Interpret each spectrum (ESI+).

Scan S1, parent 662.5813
71.0852:6 <C5H11+>
81.0683:4
83.0867:5
95.0854:10 <C7H11+>
97.1030:6
185.1313:6 <C14H17+>
191.1788:4 <C14H23+>
203.1790:21 <C15H23+>
245.2275:6 <C18H29+>
269.2262:28 <C20H29+>
287.2369:13 <C20H31O+>
341.3052:100 <C21H41O3+>
342.3077:8
361.2727:14 <C23H37O3+>
495.2658:11
551.3282:14
607.3902:12
627.5321:6 <C41H71O4+ loss of H2O + NH3>
Result: Ion formula probably C41H76NO5+. It comes off at 7.0 min.

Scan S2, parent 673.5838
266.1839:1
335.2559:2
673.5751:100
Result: Ion formula probably C41H78NaO5+. It comes off at 7.3 min.

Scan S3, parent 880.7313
69.0717:7
109.1007:20 <C8H13+>
121.1016:20 <C9H13+>
135.1158:19 <C10H15+>
147.0752:9
191.1803:7 <C14H23+>
197.0806:100 <C10H13O4+>
211.0939:7
231.2129:6
251.1275:12 <C14H19O4+>
269.1204:9
311.2354:6 <C22H31O+>
367.3346:15 <C27H43+>
463.4293:7 <C34H55+>
535.4646:6
561.4783:10 <C35H63NO4+•>
863.6916:15 <C52H95O9+ loss of NH3>
880.7413:18
Result: A weak lead: HexCer 46:2;O4, C52H99NO10, [M+H-H2O]+. It comes off at 7.7 min.

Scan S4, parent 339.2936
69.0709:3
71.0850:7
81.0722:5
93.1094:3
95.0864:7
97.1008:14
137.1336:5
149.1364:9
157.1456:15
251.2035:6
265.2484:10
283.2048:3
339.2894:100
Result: Ion formula probably C21H39O3+. May be an in-source fragment. It comes off at 6.9 min.

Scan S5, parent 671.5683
97.1013:2 <C7H13+>
133.0867:4
133.1002:3 <C10H13+>
139.0508:2
361.2666:2
590.5185:2
596.4370:3
655.5042:1
671.5584:100 <C41H76NaO5+ (precursor)>
Result: Ion formula probably C41H76NaO5+. It comes off at 7.2 min.

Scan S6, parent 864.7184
109.1010:9 <C8H13+>
133.0978:6
545.4586:6
546.4492:7 <C34H60NO4+>
549.4871:12 <C35H65O4+>
565.4293:6 <C33H59NO6+•>
565.4724:10 <C34H63NO5+•>
567.4395:17 <C37H59O4+>
568.4417:7
569.4536:11 <C37H61O4+>
577.5154:6 <C37H69O4+>
591.4952:10 <C37H67O5+>
598.4957:6 <C39H66O4+•>
599.5083:16
600.5024:10
619.4672:7 <C41H63O4+>
847.6757:19 <C55H91O6+ loss of NH3>
864.7062:100 <C55H94NO6+ (precursor)>
Result: Ion formula probably C55H94NO6+. Likely class: Glycerolipids. It comes off at 7.4 min.

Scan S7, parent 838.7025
67.0543:24 <C5H7+>
93.0702:21 <C7H9+>
95.0851:32 <C7H11+>
105.0696:21 <C8H9+>
151.1138:30
187.1509:27
213.1638:26 <C16H21+>
231.1750:35 <C16H23O+>
259.2071:22 <C18H27O+>
319.1854:50
335.2628:38
519.4437:24
543.4398:60 <C35H59O4+>
567.4435:30 <C37H59O4+>
571.4713:21 <C37H63O4+>
573.4919:100
574.4937:47
821.6627:33 <C53H89O6+ loss of NH3>
Result: Ion formula probably C53H92NO6+. Likely class: Glycerolipids. It comes off at 7.4 min.

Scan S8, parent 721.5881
80.9474:4
147.1026:2
347.2950:10 <C23H39O2+>
348.3009:3
366.3122:2
395.3512:3
397.2739:100 <C21H42NaO3S+>
398.2791:17
Result: Ion formula probably C42H82NaO5S+. This ion alone may not settle the call. It comes off at 7.4 min.

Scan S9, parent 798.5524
86.0972:9 <C5H12N+>
162.9559:23 <C2H5KO4P+>
184.0722:26
185.0777:1
196.0726:4
539.7431:4
615.4722:3
739.4658:59 <C39H73KO8P+ loss of C3H9N>
740.4686:13
741.2131:2
798.5421:100 <C42H82KNO8P+ (precursor)>
Result: Ion C42H82KNO8P+, likely [M+K]+ of C42H82NO8P; structure open. Likely class: Glycerophospholipids. It comes off at 6.5 min.

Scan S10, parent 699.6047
69.0704:2 <C5H9+>
71.0853:8 <C5H11+>
73.0294:2 <C3H5O2+>
77.0056:1 <C2H5OS+>
83.0856:4 <C6H11+>
85.1006:5 <C6H13+>
89.0058:4 <C3H5OS+>
97.0999:4
105.0006:18 <C3H5O2S+>
107.0139:1
111.1168:4 <C8H15+>
125.1336:2
139.1492:1
357.2842:5
375.2916:4 <C21H43O3S+>
429.3048:13 <C24H45O4S+>
430.3044:3
699.5955:100 <C42H83O5S+ (precursor)>
Result: Ion formula probably C42H83O5S+. It comes off at 7.3 min.
Structure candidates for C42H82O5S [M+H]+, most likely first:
octadecyl 3-(3-octadecoxy-3-oxopropyl)sulfinylpropanoate, CCCCCCCCCCCCCCCCCCOC(=O)CCS(=O)CCC(=O)OCCCCCCCCCCCCCCCCCC: 25%
none of these: 75%

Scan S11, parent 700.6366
70.9960:4
71.0847:7 <C5H11+>
85.1028:2
87.0247:2
89.0055:25 <C3H5OS+>
105.0016:1
115.0212:67 <C5H7OS+>
116.0199:2
143.0165:100 <C6H7O2S+>
144.0210:7
161.0265:15 <C6H9O3S+>
358.2847:3
413.3103:31
683.5989:3
Result: Ion formula probably C42H86NO4S+. It comes off at 7.7 min.
Structure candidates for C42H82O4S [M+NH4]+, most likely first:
CC(C)CCCCCCCCCCCCCCCOC(=O)CCSCCC(=O)OCCCCCCCCCCCCCCCC(C)C: 20%
octadecyl 3-(3-octadecoxy-3-oxopropyl)sulfanylpropanoate, CCCCCCCCCCCCCCCCCCOC(=O)CCSCCC(=O)OCCCCCCCCCCCCCCCCCC: 11%
CCCCCCCCC(CCCCCCCC)COC(=O)CCSCCC(=O)OCC(CCCCCCCC)CCCCCCCC: 7%
none of these: 62%

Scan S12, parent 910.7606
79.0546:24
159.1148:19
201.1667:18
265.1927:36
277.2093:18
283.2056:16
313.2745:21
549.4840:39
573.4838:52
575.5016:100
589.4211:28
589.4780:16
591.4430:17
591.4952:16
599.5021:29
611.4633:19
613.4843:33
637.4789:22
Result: Fragments with one fitting formula: 79.0546 C6H7+. It comes off at 7.3 min.

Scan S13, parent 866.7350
67.0556:29
121.1008:32 <C9H13+>
133.1017:23 <C10H13+>
161.1338:16
173.1329:41 <C13H17+>
201.1624:18 <C15H21+>
231.1740:25 <C16H23O+>
285.2252:23
521.4553:25 <C33H61O4+>
547.4713:100 <C35H63O4+>
548.4766:22
567.4423:23 <C37H59O4+>
569.4553:39 <C37H61O4+>
571.4765:27
573.4972:23
595.4688:25 <C39H63O4+>
601.5190:29 <C39H69O4+>
866.7228:23 <C55H96NO6+ (precursor)>
Result: Ion formula probably C55H96NO6+. Likely class: Glycerolipids. It comes off at 7.5 min.

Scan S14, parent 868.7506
81.0691:20 <C6H9+>
95.0859:13 <C7H11+>
117.0711:16
149.0935:20
201.1644:35 <C15H21+>
217.1919:13
285.2197:21 <C20H29O+>
293.2270:19 <C22H29+>
523.4733:100 <C33H63O4+>
524.4825:39 <C36H62NO+>
549.4859:57 <C35H65O4+>
571.4705:19 <C37H63O4+>
595.4825:15 <C35H65NO6+•>
597.4819:14
603.5369:12
623.4971:39
624.5070:16 <C41H68O4+•>
868.7405:25 <C55H98NO6+ (precursor)>
Result: Ion formula probably C55H98NO6+. Likely class: Glycerolipids. A better scan would help confirm this. It comes off at 7.7 min.

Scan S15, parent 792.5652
651.5358:100 <C43H71O4+>
652.5378:15
792.5541:46 <C45H79NO8P+ (precursor)>
Result: Ion formula probably C45H79NO8P+. This ion alone may not settle the call. It comes off at 6.5 min.

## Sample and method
MS platform: 6560 Q-TOF LC/MS
Study design: Untargeted LC-HRMS lipidomics platform applied to zebrafish liver tissue.
Sample: run type: pooled QC
Data set: Lipidomics of zebrafish liver tissues
